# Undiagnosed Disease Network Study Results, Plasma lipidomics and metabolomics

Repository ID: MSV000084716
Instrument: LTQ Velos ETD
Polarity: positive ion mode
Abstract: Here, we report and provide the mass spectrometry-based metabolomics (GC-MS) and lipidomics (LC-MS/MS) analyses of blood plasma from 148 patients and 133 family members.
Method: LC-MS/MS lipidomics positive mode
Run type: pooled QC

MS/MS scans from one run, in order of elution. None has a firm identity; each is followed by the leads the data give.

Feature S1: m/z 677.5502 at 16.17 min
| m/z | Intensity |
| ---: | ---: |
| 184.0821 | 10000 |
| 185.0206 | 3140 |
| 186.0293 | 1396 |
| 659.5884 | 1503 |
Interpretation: Ion formula probably C37H76N2O6P+. The selected precursor is its M+2 isotope peak.

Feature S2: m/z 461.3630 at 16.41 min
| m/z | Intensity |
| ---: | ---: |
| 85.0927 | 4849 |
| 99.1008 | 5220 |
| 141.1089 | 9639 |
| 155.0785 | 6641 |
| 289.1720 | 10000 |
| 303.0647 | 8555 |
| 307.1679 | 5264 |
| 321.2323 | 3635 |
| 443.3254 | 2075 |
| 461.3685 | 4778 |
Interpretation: Ion formula probably C29H49O4+. This scan alone may not settle the call. Some main peaks are unassigned, so the spectrum may be mixed.

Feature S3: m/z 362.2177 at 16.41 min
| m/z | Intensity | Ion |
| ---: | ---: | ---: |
| 97.0646 | 7146 | C6H9O+ |
| 99.0439 | 7976 | C5H7O2+ |
| 101.0595 | 4476 | C5H9O2+ |
| 113.0597 | 3825 | C6H9O2+ |
| 115.0754 | 4141 | C6H11O2+ |
| 162.9464 | 5573 |  |
| 240.0313 | 4351 |  |
| 262.2535 | 6601 |  |
| 353.2627 | 10000 |  |
| 353.7640 | 3892 |  |
Interpretation: Likely formula C17H28O7 ([M+NH4]+, ion C17H32NO7+). This scan alone may not settle the call. Estimated probability 0.75.
